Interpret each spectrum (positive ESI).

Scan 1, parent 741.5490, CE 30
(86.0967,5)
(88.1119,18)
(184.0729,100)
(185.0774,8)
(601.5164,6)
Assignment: Low-mass fragments fit 88.1119 C5H14N+, 86.0967 C5H12N+. No confident formula. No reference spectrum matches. The spectrum may be mixed. tR 7.8 min.

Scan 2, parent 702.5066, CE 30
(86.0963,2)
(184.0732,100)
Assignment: Ion C38H73NO8P+, likely [M+H]+ of C38H72NO8P; structure open. Estimated probability 0.90. tR 7.4 min.
Fragment ions: 184.0732 C5H15NO4P+

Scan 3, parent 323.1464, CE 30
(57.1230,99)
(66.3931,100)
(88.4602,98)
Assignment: Tentative composition C15H24NaO6+. This ion alone may not settle the call. Some main peaks are unassigned, so the spectrum may be mixed. The spectrum may be mixed. tR 7.6 min.

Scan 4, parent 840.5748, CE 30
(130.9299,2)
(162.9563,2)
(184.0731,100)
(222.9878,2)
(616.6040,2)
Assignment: Tentative composition C46H83NO10P+. Estimated probability 0.81. The spectrum may be mixed. tR 7.1 min.
Fragment ions: 184.0731 C5H15NO4P+

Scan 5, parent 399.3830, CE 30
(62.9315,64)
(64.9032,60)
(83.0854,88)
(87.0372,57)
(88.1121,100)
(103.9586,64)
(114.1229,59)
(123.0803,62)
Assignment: The ion is C25H51O3+. This scan alone may not settle the call. Some main peaks are unassigned, so the spectrum may be mixed. tR 7.5 min.

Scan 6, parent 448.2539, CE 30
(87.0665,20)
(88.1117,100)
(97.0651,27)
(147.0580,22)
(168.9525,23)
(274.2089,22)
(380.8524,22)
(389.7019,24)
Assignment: Low-mass fragments fit 97.0651 C6H9O+, 88.1117 C5H14N+. No confident formula. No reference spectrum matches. The spectrum may be mixed. tR 8.3 min.

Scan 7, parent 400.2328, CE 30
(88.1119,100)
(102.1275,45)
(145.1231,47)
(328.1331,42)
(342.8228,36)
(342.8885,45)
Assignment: Tentative composition C20H34NO7+. Estimated probability 0.58. The spectrum may be mixed. tR 7.8 min.
Structure candidates for C20H33NO7 [M+H]+, most likely first: 0.30 candoxatrilat, COCCOCC(CC1(C(=O)NC2CCC(C(=O)O)CC2)CCCC1)C(=O)O | 0.70 none of these
Fragment ions: 145.1231 C8H17O2+ | 102.1275 C6H16N+ | 88.1119 C5H14N+

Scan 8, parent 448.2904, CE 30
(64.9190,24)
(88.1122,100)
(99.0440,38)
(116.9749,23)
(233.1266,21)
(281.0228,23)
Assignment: Low-mass fragments fit 99.0440 C5H7O2+, 88.1122 C5H14N+. No confident formula. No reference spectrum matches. tR 7.5 min.

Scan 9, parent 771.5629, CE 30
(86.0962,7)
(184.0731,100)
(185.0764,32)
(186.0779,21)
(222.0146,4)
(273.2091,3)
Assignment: Likely the lipid PC 34:4 (C42H76NO8P, [M+NH4]+). Estimated probability 0.77. tR 9.0 min.
Fragment ions: 184.0731 C5H15NO4P+ | 86.0962 C5H12N+

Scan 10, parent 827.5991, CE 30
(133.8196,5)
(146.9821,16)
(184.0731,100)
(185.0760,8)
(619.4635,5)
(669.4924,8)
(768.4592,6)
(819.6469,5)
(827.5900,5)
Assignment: Likely the lipid PC 38:4;O (C46H84NO9P, [M+H]+). The selected precursor is its M+1 isotope peak. Estimated probability 0.83. The spectrum may be mixed. tR 8.5 min.

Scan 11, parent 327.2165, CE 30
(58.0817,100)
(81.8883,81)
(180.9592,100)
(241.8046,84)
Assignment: Tentative composition C18H31O5+. This ion alone may not settle the call. Some main peaks are unassigned, so the spectrum may be mixed. The spectrum may be mixed. tR 8.0 min.

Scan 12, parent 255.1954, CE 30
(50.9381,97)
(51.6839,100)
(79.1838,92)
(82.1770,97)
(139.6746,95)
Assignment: Tentative composition C15H27O3+. This scan alone may not settle the call. Some main peaks are unassigned, so the spectrum may be mixed. The spectrum may be mixed. tR 8.0 min.

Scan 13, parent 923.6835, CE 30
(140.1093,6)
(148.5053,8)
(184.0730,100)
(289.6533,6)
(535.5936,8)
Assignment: Likely the lipid PC 44:6;O (C52H92NO9P, [M+NH4]+). Estimated probability 0.72. tR 8.9 min.
Fragment ions: 184.0730 C5H15NO4P+

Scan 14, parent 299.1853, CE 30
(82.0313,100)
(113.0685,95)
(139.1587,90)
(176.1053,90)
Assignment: Tentative composition C16H27O5+. This ion alone may not settle the call. Some main peaks are unassigned, so the spectrum may be mixed. The spectrum may be mixed. tR 7.4 min.

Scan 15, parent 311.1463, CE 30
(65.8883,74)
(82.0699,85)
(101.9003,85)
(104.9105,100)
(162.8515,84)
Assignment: Tentative composition C14H24NaO6+. This ion alone may not settle the call. Some main peaks are unassigned, so the spectrum may be mixed. The spectrum may be mixed. tR 7.5 min.

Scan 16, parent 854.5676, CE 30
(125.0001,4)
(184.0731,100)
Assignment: Ion C50H81NO8P+, likely [M+H]+ of C50H80NO8P; structure open. Estimated probability 0.76. tR 7.8 min.
Fragment ions: 184.0731 C5H15NO4P+

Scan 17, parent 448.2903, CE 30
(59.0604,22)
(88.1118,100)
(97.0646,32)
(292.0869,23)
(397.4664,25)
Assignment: Low-mass fragments fit 97.0646 C6H9O+, 88.1118 C5H14N+, 59.0604 C2H7N2+. No confident formula. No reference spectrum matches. tR 8.3 min.

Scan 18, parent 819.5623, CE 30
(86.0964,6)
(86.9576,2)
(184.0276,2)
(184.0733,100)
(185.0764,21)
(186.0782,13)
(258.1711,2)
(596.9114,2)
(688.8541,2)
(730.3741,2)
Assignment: Tentative composition C44H81N2NaO8P+. This ion alone may not settle the call. Estimated probability 0.85. tR 7.6 min.
Fragment ions: 86.0964 C5H12N+

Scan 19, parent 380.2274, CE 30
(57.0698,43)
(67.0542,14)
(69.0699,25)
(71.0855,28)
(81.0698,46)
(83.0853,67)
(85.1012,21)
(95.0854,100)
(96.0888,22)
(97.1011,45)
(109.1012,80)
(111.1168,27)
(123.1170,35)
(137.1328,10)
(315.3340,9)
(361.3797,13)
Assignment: Tentative composition C17H34NO8+. This ion alone may not settle the call. Estimated probability 0.76. The spectrum may be mixed. tR 7.4 min.
Fragment ions: 137.1328 C10H17+ | 123.1170 C9H15+ | 111.1168 C8H15+ | 109.1012 C8H13+ | 97.1011 C7H13+ | 95.0854 C7H11+ | 85.1012 C6H13+ | 83.0853 C6H11+ | 81.0698 C6H9+ | 71.0855 C5H11+ | 69.0699 C5H9+ | 67.0542 C5H7+ | 57.0698 C4H9+

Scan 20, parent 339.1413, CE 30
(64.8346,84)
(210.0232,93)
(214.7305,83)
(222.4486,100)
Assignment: The ion is C15H24NaO7+. This ion alone may not settle the call. Some main peaks are unassigned, so the spectrum may be mixed. The spectrum may be mixed. tR 7.6 min.

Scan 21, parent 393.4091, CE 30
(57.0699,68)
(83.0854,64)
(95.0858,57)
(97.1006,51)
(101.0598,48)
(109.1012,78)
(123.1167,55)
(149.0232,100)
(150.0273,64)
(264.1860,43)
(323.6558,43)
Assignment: Tentative composition C27H53O+. This scan alone may not settle the call. Estimated probability 0.69. The spectrum may be mixed. tR 8.3 min.
Fragment ions: 123.1167 C9H15+ | 109.1012 C8H13+ | 97.1006 C7H13+ | 95.0858 C7H11+ | 83.0854 C6H11+ | 57.0699 C4H9+

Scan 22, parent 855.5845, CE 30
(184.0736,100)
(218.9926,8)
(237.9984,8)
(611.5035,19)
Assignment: Likely the lipid PC 38:6;O2 (C46H80NO10P, [M+NH4]+). Estimated probability 0.72. tR 8.8 min.
Fragment ions: 611.5035 C40H67O4+ | 184.0736 C5H15NO4P+

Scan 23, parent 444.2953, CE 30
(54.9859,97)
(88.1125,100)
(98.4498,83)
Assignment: Tentative composition C23H42NO7+. This scan alone may not settle the call. Some main peaks are unassigned, so the spectrum may be mixed. tR 7.9 min.

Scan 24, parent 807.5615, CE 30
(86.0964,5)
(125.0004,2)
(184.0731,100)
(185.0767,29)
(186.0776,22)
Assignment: Tentative composition C45H80N2O8P+. This ion alone may not settle the call. Estimated probability 0.56. tR 7.7 min.
Fragment ions: 184.0731 C5H15NO4P+ | 86.0964 C5H12N+

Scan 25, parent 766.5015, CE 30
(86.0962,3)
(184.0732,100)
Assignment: A weak lead: PC 34:6;O, C42H72NO9P, [M+H]+. Estimated probability 0.66. The spectrum may be mixed. tR 7.6 min.
Fragment ions: 184.0732 C5H15NO4P+

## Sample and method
Source: Caenorhabditis elegans
Mass spectrometer: Thermo Orbitrap ID-X Tribrid
Study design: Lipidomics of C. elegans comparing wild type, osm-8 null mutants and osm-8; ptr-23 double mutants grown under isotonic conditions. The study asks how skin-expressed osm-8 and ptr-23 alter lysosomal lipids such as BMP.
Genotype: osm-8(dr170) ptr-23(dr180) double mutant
Time: day 1 adult
Medium: NGM plates with OP50, 51 mM NaCl
Method: positive mode lipidomics, C18
Material: whole worms (day 1 adults)
Dataset: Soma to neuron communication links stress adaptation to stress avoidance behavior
